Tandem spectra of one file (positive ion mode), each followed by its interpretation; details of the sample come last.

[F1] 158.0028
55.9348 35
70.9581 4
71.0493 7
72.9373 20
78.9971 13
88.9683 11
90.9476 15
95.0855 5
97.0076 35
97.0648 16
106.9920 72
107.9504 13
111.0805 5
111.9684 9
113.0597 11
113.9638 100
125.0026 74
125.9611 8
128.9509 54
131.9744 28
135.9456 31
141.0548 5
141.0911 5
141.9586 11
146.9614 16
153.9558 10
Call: Probably not a sample metabolite as such: iron adduct ion, FeC5H10O2+. RT 47 s.

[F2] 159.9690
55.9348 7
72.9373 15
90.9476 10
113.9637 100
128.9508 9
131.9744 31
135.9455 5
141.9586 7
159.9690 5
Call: Reads as inorganic or metal-containing ion. RT 48 s.

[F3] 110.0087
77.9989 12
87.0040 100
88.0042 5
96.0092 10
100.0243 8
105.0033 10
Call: Probably not a sample metabolite as such: magnesium adduct ion, MgC3H4NO2+. RT 48 s.

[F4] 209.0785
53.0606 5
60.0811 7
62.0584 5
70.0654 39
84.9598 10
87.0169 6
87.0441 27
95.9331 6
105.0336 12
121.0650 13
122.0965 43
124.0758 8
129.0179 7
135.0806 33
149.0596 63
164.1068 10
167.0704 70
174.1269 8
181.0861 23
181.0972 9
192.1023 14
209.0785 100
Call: Low-mass fragments fit 167.0704 C9H11O3+, 87.0441 C4H7O2+, 70.0654 C4H8N+, 60.0811 C3H10N+. Commonly read as 70.0654 (proline immonium), though other structures fit. RT 49 s.

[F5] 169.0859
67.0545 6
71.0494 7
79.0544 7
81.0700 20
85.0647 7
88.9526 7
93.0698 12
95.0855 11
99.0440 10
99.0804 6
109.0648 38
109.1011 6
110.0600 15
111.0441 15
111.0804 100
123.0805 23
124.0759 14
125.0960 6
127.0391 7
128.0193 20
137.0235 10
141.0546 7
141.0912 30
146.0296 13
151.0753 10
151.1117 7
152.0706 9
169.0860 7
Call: Ion C9H13O3+, likely [M+H]+ of C9H12O3; structure open. RT 49 s.
Fragment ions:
- m/z 67.0545 C5H7+ loss of C4H6O3
- m/z 71.0494 C4H7O+ loss of C5H6O2
- m/z 79.0544 C6H7+ loss of C3H6O3
- m/z 81.0700 C6H9+ loss of C3H4O3
- m/z 85.0647 C5H9O+ loss of C4H4O2
- m/z 93.0698 C7H9+ loss of C2H4O3
- m/z 95.0855 C7H11+ loss of C2H2O3
- m/z 99.0440 C5H7O2+ loss of C4H6O
- m/z 99.0804 C6H11O+ loss of C3H2O2
- m/z 109.0648 C7H9O+ loss of C2H4O2
- m/z 111.0441 C6H7O2+ loss of C3H6O
- m/z 111.0804 C7H11O+ loss of C2H2O2
- m/z 123.0805 C8H11O+ loss of CH2O2
- m/z 125.0960 C8H13O+ loss of CO2
- m/z 127.0391 C6H7O3+ loss of C3H6
- m/z 141.0546 C7H9O3+ loss of C2H4
- m/z 141.0912 C8H13O2+ loss of CO
- m/z 151.0753 C9H11O2+ loss of H2O
- m/z 169.0860 precursor

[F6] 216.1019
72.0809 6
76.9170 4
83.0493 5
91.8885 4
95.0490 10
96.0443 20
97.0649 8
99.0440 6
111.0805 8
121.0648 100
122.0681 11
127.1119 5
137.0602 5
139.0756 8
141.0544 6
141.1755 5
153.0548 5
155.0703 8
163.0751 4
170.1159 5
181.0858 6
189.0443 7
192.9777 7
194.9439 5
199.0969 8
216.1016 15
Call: Ion formula probably C13H14NO2+. RT 50 s.
Fragment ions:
- m/z 83.0493 C5H7O+ loss of C8H7NO
- m/z 95.0490 C6H7O+ loss of C7H7NO
- m/z 96.0443 C5H6NO+ loss of C8H8O
- m/z 97.0649 C6H9O+ loss of C7H5NO
- m/z 99.0440 C5H7O2+ loss of C8H7N
- m/z 111.0805 C7H11O+ loss of C6H3NO
- m/z 121.0648 C8H9O+ loss of C5H5NO
- m/z 137.0602 C8H9O2+ loss of C5H5N
- m/z 139.0756 C8H11O2+ loss of C5H3N
- m/z 163.0751 C10H11O2+ loss of C3H3N
- m/z 216.1016 precursor

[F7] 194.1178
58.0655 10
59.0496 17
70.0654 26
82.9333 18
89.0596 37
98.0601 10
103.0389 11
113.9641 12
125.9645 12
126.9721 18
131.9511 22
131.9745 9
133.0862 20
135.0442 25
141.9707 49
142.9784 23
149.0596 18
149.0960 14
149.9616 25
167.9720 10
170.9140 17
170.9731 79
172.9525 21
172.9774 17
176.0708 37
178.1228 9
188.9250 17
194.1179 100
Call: Ion formula probably C11H16NO2+. A better scan would help confirm this. Some main peaks are unassigned, so the spectrum may be mixed. RT 50 s.

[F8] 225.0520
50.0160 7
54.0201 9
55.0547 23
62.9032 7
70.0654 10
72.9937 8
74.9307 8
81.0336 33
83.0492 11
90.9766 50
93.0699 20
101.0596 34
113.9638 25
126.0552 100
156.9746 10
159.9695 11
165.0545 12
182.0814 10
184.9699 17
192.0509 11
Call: Low-mass fragments fit 126.0552 C6H8NO2+, 101.0596 C5H9O2+, 83.0492 C5H7O+, 81.0336 C5H5O+, 70.0654 C4H8N+, 55.0547 C4H7+. RT 50 s.

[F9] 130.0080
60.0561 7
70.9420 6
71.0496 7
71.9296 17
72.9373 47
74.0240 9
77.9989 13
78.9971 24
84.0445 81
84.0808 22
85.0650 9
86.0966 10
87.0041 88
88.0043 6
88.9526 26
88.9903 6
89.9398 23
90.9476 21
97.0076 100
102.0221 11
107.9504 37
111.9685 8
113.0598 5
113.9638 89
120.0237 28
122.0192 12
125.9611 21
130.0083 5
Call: No annotation. RT 51 s.

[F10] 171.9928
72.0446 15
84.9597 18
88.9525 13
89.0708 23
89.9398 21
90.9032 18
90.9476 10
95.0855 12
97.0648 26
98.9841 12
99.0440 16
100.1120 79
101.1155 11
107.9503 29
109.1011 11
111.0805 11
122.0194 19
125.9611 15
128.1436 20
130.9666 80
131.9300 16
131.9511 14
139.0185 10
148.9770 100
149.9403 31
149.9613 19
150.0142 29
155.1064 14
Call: Reads as inorganic or metal-containing ion. RT 52 s.

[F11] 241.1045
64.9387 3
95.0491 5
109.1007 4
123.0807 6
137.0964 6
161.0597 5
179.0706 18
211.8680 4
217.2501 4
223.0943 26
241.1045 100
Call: Mass differences fit H2O to 223.0943. Tentative formulas, best first: C10H18NaO5+ 0.75. If right, neutral C10H18O5, [M+Na]+. Under C10H18NaO5+: peaks explained: 223.0943 C10H16NaO4+, 137.0964 C9H13O+, 123.0807 C8H11O+, 109.1007 C8H13+, 95.0491 C6H7O+. RT 52 s.

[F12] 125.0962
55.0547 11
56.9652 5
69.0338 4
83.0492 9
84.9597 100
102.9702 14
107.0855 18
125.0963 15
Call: Ion C8H13O+, likely [M+H]+ of C8H12O; structure open. Some main peaks are unassigned, so the spectrum may be mixed. RT 53 s.

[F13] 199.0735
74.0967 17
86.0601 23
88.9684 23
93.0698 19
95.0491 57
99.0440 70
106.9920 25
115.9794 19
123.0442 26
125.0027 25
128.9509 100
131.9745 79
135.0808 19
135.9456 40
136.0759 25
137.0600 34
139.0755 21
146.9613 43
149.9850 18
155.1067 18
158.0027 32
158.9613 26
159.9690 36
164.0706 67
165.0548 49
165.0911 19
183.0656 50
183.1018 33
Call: Probably not a sample metabolite as such: calcium adduct ion, CaC5H16N2O2Na+. A better scan would help confirm this. RT 54 s.

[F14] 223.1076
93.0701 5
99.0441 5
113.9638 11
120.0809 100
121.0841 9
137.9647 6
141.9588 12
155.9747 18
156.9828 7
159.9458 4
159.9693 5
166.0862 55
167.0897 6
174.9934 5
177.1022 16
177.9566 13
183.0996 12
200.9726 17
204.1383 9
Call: Likely Glycyl-phenylalanine, NCC(=O)NC(Cc1ccccc1)C(=O)O or a close isomer (C11H14N2O3, [M+H]+). Class: Carboxylic acids and derivatives. RT 55 s.
Fragment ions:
- m/z 93.0701 C7H9+ loss of C4H6N2O3
- m/z 99.0441 C5H7O2+ loss of C6H8N2O
- m/z 120.0809 C8H10N+ loss of C3H5NO3
- m/z 166.0862 C9H12NO2+ loss of C2H3NO
- m/z 177.1022 C10H13N2O+ loss of CH2O2
Candidates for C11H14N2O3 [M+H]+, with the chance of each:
- 86% Glycyl-phenylalanine, NCC(=O)NC(Cc1ccccc1)C(=O)O
- 14% none of these

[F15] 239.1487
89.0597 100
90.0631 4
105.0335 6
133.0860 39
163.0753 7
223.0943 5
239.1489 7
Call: Likely pentaethylene glycol, OCCOCCOCCOCCOCCO (C10H22O6, [M+H]+). Class: Organooxygen compounds. RT 57 s.
Fragment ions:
- m/z 89.0597 C4H9O2+ (*CCOCCO)
- m/z 105.0335 C7H5O+ loss of C3H18O5
- m/z 133.0860 C6H13O3+ (*CCOCCOCCO)
- m/z 239.1489 precursor
Candidates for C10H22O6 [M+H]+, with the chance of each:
- 83% pentaethylene glycol, OCCOCCOCCOCCOCCO
- 17% none of these

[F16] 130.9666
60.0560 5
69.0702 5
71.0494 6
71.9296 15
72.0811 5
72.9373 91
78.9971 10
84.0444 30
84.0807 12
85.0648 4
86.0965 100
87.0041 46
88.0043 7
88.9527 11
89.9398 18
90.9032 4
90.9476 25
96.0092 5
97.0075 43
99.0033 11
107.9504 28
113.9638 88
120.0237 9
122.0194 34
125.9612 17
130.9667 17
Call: Probably not a sample metabolite as such: iron adduct ion, FeC2H5NO2+. RT 57 s.

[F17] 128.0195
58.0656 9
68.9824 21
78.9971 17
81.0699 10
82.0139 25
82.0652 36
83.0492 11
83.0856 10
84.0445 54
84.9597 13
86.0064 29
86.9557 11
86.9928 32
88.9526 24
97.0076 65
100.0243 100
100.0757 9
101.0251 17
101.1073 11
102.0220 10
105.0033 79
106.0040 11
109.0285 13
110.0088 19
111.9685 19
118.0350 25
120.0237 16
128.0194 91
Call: Probably not a sample metabolite as such: magnesium adduct ion, MgC3H6NO3+. RT 61 s.

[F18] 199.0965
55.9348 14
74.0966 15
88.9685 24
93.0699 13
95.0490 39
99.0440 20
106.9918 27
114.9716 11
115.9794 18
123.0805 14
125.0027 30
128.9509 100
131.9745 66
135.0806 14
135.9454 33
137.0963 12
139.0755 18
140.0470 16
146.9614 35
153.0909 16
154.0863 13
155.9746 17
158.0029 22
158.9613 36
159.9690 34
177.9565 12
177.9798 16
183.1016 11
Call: Ion formula probably C10H15O4+. A better scan would help confirm this. Some main peaks are unassigned, so the spectrum may be mixed. RT 62 s.

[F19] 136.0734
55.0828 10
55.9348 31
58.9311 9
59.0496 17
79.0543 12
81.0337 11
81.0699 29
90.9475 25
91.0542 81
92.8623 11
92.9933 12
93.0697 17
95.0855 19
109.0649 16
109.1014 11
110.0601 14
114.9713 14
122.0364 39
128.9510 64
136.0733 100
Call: Ion formula probably C6H11NNaO+. This ion alone may not settle the call. Some main peaks are unassigned, so the spectrum may be mixed. RT 63 s.

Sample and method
Source: Homo sapiens
Mass spectrometer: Q Exactive
Run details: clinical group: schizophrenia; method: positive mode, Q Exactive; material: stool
Study: Schizophrenia and aging study
Repository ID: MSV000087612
